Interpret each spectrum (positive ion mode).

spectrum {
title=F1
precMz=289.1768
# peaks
#1 (109.1003, 8) <C8H13+>
#2 (111.0725, 8)
#3 (116.0831, 13)
#4 (118.9956, 9)
#5 (128.0703, 36) <C6H10NO2+>
#6 (137.0960, 10) <C9H13O+>
#7 (144.0974, 9)
#8 (154.1239, 27) <C9H16NO+>
#9 (155.1255, 9)
#10 (170.0536, 10)
#11 (173.1030, 11)
#12 (174.0762, 100) <C7H12NO4+>
#13 (175.0801, 15)
#14 (176.0553, 9) <C6H10NO5+>
#15 (195.1351, 10) <C7H19N2O4+ (loss of C6H6O)>
#16 (197.1273, 13) <C10H17N2O2+ (loss of C3H8O3)>
#17 (227.1485, 9)
#18 (228.1530, 9)
#19 (242.1738, 15)
#20 (243.1767, 9)
#21 (246.1698, 60) <C12H24NO4+ (loss of HNCO)>
#22 (246.2259, 9)
#23 (247.1748, 16)
#24 (253.1296, 8)
#25 (254.1414, 18) <C13H20NO4+ (loss of H2O + NH3)>
#26 (255.1157, 9)
#27 (271.1634, 37) <C13H23N2O4+ (loss of H2O)>
#28 (272.1586, 10)
}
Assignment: C13H25N2O5+; most likely C13H24N2O5 as [M+H]+. No structure assigned. A better scan would help confirm this. Confidence 0.77. RT = 155 s.
Possible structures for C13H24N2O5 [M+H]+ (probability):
- 5-amino-2-(3-hydroxyoctanoylamino)-5-oxopentanoic acid, CCCCCC(O)CC(=O)NC(CCC(N)=O)C(=O)O (in silico), p=0.13
- CCCCC(C)(O)CC(=O)NC(CCC(N)=O)C(=O)O, p=0.05
- none of these, p=0.82

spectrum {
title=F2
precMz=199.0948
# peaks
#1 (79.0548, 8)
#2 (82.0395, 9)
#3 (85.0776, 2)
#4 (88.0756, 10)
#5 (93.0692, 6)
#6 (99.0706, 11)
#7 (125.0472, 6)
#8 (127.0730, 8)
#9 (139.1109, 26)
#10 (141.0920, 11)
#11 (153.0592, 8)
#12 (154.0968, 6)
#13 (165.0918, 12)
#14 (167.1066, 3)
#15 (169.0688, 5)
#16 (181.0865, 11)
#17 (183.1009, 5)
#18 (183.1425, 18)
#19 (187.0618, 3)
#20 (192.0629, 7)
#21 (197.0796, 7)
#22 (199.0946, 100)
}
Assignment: Small ions: 88.0756 C4H10NO+, 79.0548 C6H7+. RT = 161 s

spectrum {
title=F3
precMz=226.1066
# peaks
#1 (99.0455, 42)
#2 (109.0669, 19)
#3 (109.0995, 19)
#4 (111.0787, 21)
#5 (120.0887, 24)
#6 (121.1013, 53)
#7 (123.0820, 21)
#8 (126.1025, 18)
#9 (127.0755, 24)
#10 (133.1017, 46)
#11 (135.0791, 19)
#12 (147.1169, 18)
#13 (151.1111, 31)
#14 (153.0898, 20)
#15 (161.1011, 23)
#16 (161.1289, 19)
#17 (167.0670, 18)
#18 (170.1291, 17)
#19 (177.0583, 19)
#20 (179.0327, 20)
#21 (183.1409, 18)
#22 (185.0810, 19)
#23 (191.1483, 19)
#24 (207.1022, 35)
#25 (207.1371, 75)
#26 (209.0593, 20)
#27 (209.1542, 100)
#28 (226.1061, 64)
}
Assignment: Unassigned. RT = 158 s

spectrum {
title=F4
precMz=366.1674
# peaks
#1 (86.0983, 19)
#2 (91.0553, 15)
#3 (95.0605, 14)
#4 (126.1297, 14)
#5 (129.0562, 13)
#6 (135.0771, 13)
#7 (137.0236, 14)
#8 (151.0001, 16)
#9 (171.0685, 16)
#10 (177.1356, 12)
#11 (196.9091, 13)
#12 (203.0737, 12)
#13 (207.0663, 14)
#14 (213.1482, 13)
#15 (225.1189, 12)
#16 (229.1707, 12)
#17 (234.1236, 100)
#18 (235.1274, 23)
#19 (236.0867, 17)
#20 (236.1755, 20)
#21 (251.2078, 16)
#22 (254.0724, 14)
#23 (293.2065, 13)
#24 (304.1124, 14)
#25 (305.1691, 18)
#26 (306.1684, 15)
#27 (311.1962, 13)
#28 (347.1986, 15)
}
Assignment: Neutral losses: C5H8O4 to 234.1236. Small ions: 126.1297 C8H16N+, 86.0983 C5H12N+. RT = 160 s

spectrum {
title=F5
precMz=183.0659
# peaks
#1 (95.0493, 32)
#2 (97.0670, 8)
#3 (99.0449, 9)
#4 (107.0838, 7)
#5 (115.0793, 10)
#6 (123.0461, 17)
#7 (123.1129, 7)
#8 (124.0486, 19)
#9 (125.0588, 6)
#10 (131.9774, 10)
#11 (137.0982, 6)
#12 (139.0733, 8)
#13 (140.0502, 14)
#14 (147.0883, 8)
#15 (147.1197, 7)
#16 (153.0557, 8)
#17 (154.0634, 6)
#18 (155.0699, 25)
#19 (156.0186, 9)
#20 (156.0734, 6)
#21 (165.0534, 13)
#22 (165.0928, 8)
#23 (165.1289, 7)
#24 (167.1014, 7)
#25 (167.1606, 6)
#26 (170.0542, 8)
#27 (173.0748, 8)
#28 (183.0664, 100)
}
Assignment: C9H11O4+; most likely C9H10O4 as [M+H]+. No structure assigned. RT = 160 s

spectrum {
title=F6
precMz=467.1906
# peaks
#1 (99.0406, 8) <C3H8NaO2+>
#2 (133.0614, 9) <C7H10NaO+>
#3 (135.0420, 8) <C6H8NaO2+>
#4 (162.0984, 9)
#5 (183.0384, 8)
#6 (201.0124, 9)
#7 (211.1086, 9) <C13H16NaO+>
#8 (215.1427, 8)
#9 (221.0780, 17) <C10H14NaO4+>
#10 (237.0692, 8)
#11 (240.0930, 8)
#12 (245.1366, 8)
#13 (255.1234, 8)
#14 (257.1569, 8)
#15 (265.1401, 13) <C13H22NaO4+>
#16 (267.1570, 21)
#17 (268.1555, 10)
#18 (281.1386, 16)
#19 (304.1462, 9)
#20 (313.0952, 8) <C14H17O8+>
#21 (315.1458, 10) <C15H23O7+>
#22 (327.2120, 12)
#23 (412.2484, 10)
#24 (451.1750, 9)
#25 (464.8083, 9)
#26 (465.1777, 9)
#27 (465.2636, 9)
#28 (467.1912, 100) <precursor>
}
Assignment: [M+Na]+ of C21H32O10; a weak lead is dihydrophaseic acid 4-O-glucoside, CC(C=CC1(O)C2(C)COC1(C)CC(OC1OC(CO)C(O)C(O)C1O)C2)=CC(=O)O or something close to it. This ion alone may not settle the call. Confidence 0.53. RT = 153 s

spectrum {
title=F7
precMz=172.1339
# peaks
#1 (93.0689, 5) <C7H9+ (loss of C2H9NO2)>
#2 (95.0777, 4)
#3 (96.0784, 5)
#4 (109.1021, 10) <C8H13+ (loss of CH5NO2)>
#5 (111.1314, 3)
#6 (125.0937, 4)
#7 (130.1236, 7) <C7H16NO+ (loss of C2H2O)>
#8 (131.0475, 5)
#9 (132.0411, 3)
#10 (136.1133, 6) <C9H14N+ (loss of 2 H2O)>
#11 (137.0963, 8) <C9H13O+ (loss of H2O + NH3)>
#12 (153.0672, 6)
#13 (153.0974, 5)
#14 (153.1190, 1)
#15 (153.1436, 4)
#16 (153.1904, 3)
#17 (154.1015, 5)
#18 (154.1231, 23) <C9H16NO+ (loss of H2O)>
#19 (154.1582, 2)
#20 (155.1290, 4)
#21 (172.1331, 100) <precursor>
}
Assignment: C9H18NO2+; most likely C9H17NO2 as [M+H]+. No structure assigned. Confidence 0.88. RT = 156 s.
Possible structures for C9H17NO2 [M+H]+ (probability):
- gabapentin, NCC1(CC(=O)O)CCCCC1, p=0.44
- 8-amino-2-methyloct-2-enoic acid, CC(=CCCCCCN)C(=O)O, p=0.04
- none of these, p=0.52

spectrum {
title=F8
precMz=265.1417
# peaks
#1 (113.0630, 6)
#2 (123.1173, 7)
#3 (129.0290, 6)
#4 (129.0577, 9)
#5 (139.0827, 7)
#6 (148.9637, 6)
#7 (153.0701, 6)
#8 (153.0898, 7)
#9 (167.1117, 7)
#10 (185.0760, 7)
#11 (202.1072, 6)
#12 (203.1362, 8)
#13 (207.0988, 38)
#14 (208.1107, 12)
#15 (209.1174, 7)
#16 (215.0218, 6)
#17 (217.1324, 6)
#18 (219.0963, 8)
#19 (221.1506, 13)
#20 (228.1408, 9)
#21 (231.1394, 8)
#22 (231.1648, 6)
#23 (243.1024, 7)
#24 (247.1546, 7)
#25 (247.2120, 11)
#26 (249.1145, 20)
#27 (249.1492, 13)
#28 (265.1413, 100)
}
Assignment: Best ion formula, uncertain: C15H21O4+. A better scan would help confirm this. RT = 161 s

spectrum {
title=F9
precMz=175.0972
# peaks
#1 (83.0873, 6) <C6H11+ (loss of C2H4O4)>
#2 (91.0572, 3)
#3 (93.0730, 3)
#4 (93.0903, 3)
#5 (110.1137, 2)
#6 (111.0831, 24)
#7 (112.0889, 2)
#8 (113.1003, 3)
#9 (115.0815, 3)
#10 (118.0074, 2)
#11 (129.0914, 8) <C7H13O2+ (loss of CH2O2)>
#12 (130.0979, 2)
#13 (138.0208, 2)
#14 (139.0451, 1)
#15 (139.0739, 4) <C8H11O2+ (loss of 2 H2O)>
#16 (140.0826, 3)
#17 (156.9977, 3)
#18 (157.0878, 27) <C8H13O3+ (loss of H2O)>
#19 (157.1250, 1)
#20 (158.0889, 6)
#21 (159.0981, 2)
#22 (161.0080, 2)
#23 (169.0610, 2)
#24 (175.0979, 100) <precursor>
}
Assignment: [M+H]+ of C8H14O4; best candidate, uncertain: Suberic acid, O=C(O)CCCCCCC(=O)O. A better scan would help confirm this. Confidence 0.56. RT = 160 s.
Possible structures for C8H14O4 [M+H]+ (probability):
- Suberic acid, O=C(O)CCCCCCC(=O)O, p=0.56
- none of these, p=0.44

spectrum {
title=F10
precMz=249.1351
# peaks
#1 (83.0853, 15) <C6H11+>
#2 (98.0701, 13)
#3 (105.0614, 14)
#4 (111.0809, 16) <C7H11O+>
#5 (119.0893, 14)
#6 (120.0758, 16)
#7 (137.0584, 16) <C8H9O2+>
#8 (137.0980, 18) <C9H13O+>
#9 (139.0755, 19) <C8H11O2+>
#10 (139.1107, 16) <C9H15O+>
#11 (141.0907, 15) <C8H13O2+>
#12 (157.0852, 18) <C8H13O3+ (loss of C3H8O3)>
#13 (159.9658, 19)
#14 (160.0565, 14)
#15 (175.0986, 58) <C8H15O4+ (loss of C3H6O2)>
#16 (185.1056, 16)
#17 (189.0880, 14)
#18 (191.0676, 18)
#19 (203.1274, 15) <C10H19O4+ (loss of CH2O2)>
#20 (204.0452, 14)
#21 (213.1118, 94) <C11H17O4+ (loss of 2 H2O)>
#22 (213.1433, 14)
#23 (214.0356, 16)
#24 (214.1177, 34)
#25 (231.1248, 100) <C11H19O5+ (loss of H2O)>
#26 (231.1705, 19)
#27 (232.1235, 34)
#28 (233.1257, 16)
}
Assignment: Tentatively the lipid MG 8:1;O2 (C11H20O6, [M+H]+). A better scan would help confirm this. Confidence 0.64. RT = 159 s

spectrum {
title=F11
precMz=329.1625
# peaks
#1 (83.0488, 18) <C5H7O+>
#2 (107.0483, 100) <C7H7O+>
#3 (109.0314, 27)
#4 (125.0980, 23) <C8H13O+>
#5 (138.0648, 17)
#6 (145.0462, 17)
#7 (145.0630, 49) <C10H9O+>
#8 (149.0951, 91) <C10H13O+>
#9 (153.0474, 17)
#10 (159.0776, 22)
#11 (161.0959, 28) <C11H13O+>
#12 (173.0604, 79) <C11H9O2+>
#13 (185.1114, 21)
#14 (195.0840, 18)
#15 (197.0649, 24) <C6H13O7+>
#16 (197.0961, 22) <C14H13O+>
#17 (200.1042, 22)
#18 (207.0942, 22)
#19 (215.1042, 63) <C14H15O2+>
#20 (233.0803, 49) <C13H13O4+ (loss of C3H12O3)>
#21 (233.1193, 47) <C14H17O3+ (loss of C2H8O4)>
#22 (236.0706, 18)
#23 (241.0813, 18)
#24 (250.0737, 20)
#25 (257.1180, 29) <C16H17O3+ (loss of H8O4)>
#26 (269.1379, 53) <C14H21O5+ (loss of C2H4O2)>
#27 (275.1277, 68) <C16H19O4+ (loss of 3 H2O)>
#28 (283.2054, 18)
}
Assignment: Best ion formula, uncertain: C16H25O7+. A better scan would help confirm this. Confidence 0.71. RT = 154 s.
Possible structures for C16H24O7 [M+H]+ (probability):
- Rhododendrin, CC(CCc1ccc(O)cc1)OC1OC(CO)C(O)C(O)C1O, p=0.19
- CC(O)CCc1ccc(OC2OC(CO)C(O)C(O)C2O)cc1, p=0.18
- none of these, p=0.63

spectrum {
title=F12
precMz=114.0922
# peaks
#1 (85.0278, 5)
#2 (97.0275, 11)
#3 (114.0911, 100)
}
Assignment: Ion formula C6H12NO+; adduct and structure open. A better scan would help confirm this. RT = 156 s

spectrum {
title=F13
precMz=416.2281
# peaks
#1 (89.0599, 4) <C4H9O2+>
#2 (102.0940, 3)
#3 (105.0754, 2)
#4 (107.0876, 2)
#5 (123.1148, 9)
#6 (125.1203, 2)
#7 (133.0864, 3) <C6H13O3+>
#8 (135.1183, 2) <C10H15+>
#9 (139.1127, 3) <C9H15O+>
#10 (145.0531, 3)
#11 (159.0625, 7)
#12 (176.0928, 7) <C7H14NO4+>
#13 (186.0466, 2)
#14 (202.1074, 16) <C9H16NO4+>
#15 (216.1233, 35) <C10H18NO4+>
#16 (217.1237, 3)
#17 (223.0998, 2)
#18 (232.1582, 2)
#19 (242.1391, 5) <C12H20NO4+>
#20 (251.1564, 2)
#21 (295.1147, 2)
#22 (299.1984, 2)
#23 (385.2348, 3)
#24 (389.2045, 2)
#25 (400.1992, 2) <C19H30NO8+ (loss of CH4)>
#26 (400.2295, 2)
#27 (414.2178, 3)
#28 (416.2281, 100) <precursor>
}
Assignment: C20H34NO8+; most likely C20H33NO8 as [M+H]+. No structure assigned. A better scan would help confirm this. Confidence 0.91. RT = 154 s.
Possible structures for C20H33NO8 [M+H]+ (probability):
- COC(=O)CCC(=O)OCCN1C(C)(C)CC(OC(=O)CCC(=O)O)CC1(C)C (in silico), p=0.16
- none of these, p=0.84

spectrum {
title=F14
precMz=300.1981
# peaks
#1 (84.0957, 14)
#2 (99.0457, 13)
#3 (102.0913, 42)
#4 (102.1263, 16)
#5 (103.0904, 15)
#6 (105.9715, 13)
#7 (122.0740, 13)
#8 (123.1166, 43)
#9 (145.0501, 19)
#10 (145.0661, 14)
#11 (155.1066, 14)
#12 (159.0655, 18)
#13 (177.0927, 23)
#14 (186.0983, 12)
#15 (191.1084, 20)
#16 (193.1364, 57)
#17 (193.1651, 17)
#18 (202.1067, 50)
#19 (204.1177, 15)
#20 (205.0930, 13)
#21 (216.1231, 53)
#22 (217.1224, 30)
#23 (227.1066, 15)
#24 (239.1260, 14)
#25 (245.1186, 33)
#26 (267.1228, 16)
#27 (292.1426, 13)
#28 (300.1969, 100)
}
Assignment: Small ions: 102.1263 C6H16N+, 99.0457 C5H7O2+. RT = 153 s

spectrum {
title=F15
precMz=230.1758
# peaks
#1 (99.0449, 7) <C5H7O2+>
#2 (107.0467, 10)
#3 (110.0970, 10) <C7H12N+>
#4 (125.0250, 7)
#5 (129.1173, 7)
#6 (135.1164, 8) <C10H15+ (loss of C2H9NO3)>
#7 (149.0998, 7)
#8 (150.0716, 8)
#9 (153.0873, 6)
#10 (153.1286, 9) <C10H17O+ (loss of C2H7NO2)>
#11 (165.0688, 7)
#12 (166.1620, 17)
#13 (167.0474, 10)
#14 (168.1043, 9)
#15 (169.0843, 8)
#16 (183.1036, 9)
#17 (183.1898, 10)
#18 (184.1707, 98) <C11H22NO+ (loss of CH2O2)>
#19 (185.1738, 25)
#20 (186.1803, 7)
#21 (193.0826, 9)
#22 (193.1218, 8)
#23 (193.1601, 7)
#24 (197.1215, 7)
#25 (211.1323, 7)
#26 (213.1090, 6)
#27 (217.0620, 8)
#28 (230.1741, 100) <precursor>
}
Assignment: C12H24NO3+; most likely C12H23NO3 as [M+H]+. No structure assigned. Class: Carboxylic acids and derivatives. Confidence 0.77. RT = 161 s

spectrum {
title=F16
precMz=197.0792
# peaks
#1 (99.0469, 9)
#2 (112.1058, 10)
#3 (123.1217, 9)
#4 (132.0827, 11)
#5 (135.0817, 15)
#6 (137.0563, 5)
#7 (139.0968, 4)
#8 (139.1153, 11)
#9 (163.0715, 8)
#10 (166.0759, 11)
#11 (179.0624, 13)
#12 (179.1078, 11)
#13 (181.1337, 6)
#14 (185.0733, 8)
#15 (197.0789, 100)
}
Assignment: Ion formula C8H14NaO4+; adduct and structure open. This ion alone may not settle the call. RT = 160 s

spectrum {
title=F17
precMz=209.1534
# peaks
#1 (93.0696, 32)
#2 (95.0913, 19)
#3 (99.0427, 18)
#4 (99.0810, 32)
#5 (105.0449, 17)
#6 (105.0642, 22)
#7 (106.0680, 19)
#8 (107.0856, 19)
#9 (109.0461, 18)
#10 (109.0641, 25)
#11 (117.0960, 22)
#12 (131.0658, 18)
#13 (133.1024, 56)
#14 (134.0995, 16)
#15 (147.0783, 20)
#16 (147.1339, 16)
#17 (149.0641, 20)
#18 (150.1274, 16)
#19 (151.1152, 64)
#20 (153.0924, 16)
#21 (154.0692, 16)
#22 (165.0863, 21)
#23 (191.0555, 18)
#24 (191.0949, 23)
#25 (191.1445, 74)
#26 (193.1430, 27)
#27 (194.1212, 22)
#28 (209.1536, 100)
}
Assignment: Ion formula C13H21O2+; adduct and structure open. RT = 157 s

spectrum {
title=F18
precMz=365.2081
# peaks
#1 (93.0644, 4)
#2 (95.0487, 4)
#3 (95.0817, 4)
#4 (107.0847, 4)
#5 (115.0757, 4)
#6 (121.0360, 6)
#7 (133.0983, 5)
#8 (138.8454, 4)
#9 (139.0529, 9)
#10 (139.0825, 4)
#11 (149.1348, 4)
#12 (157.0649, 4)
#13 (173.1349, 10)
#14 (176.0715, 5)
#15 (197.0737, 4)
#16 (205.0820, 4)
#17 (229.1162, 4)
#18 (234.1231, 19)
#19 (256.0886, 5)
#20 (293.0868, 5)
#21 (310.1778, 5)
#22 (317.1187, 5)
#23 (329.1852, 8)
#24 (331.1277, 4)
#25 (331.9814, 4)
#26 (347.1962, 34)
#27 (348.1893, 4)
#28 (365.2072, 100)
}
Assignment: Neutral losses: H2O to 347.1962, 2 H2O to 329.1852. RT = 158 s

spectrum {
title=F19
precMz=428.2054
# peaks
#1 (104.1074, 25) <C5H14NO+>
#2 (105.1143, 4)
#3 (115.0769, 4) <C6H11O2+>
#4 (116.0703, 4) <C5H10NO2+>
#5 (125.1026, 4)
#6 (139.0424, 4)
#7 (165.0940, 5)
#8 (167.1087, 5) <C10H15O2+>
#9 (172.1064, 4)
#10 (173.1163, 4) <C9H17O3+>
#11 (178.0933, 4)
#12 (184.0737, 60)
#13 (185.0820, 5) <C9H13O4+>
#14 (191.0921, 4) <C8H15O5+>
#15 (215.1403, 8)
#16 (226.1037, 9)
#17 (227.1143, 4)
#18 (245.1383, 7) <C12H21O5+>
#19 (252.1740, 4) <C11H27NO3P+>
#20 (253.1458, 4) <C14H21O4+>
#21 (256.1297, 4) <C9H23NO5P+>
#22 (258.1103, 4) <C8H21NO6P+>
#23 (281.1016, 5) <C14H17O6+>
#24 (330.6941, 4)
#25 (337.2010, 7)
#26 (393.1989, 4)
#27 (410.1950, 5) <C17H33NO8P+ (loss of H2O)>
#28 (428.2041, 100) <precursor>
}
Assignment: Tentatively the lipid LPC 9:1;O2 (C17H34NO9P, [M+H]+). Confidence 0.57. RT = 157 s

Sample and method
Source: Homo sapiens
Instrument: maXis
Preparation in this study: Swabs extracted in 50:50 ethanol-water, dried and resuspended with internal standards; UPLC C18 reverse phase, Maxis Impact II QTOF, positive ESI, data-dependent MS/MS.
Run details: method: reverse phase C18, positive ESI, Maxis Impact II; clinical group: healthy; time: Week 11; material: skin swab, lower back
Project: Lululemon clothes study
Accession: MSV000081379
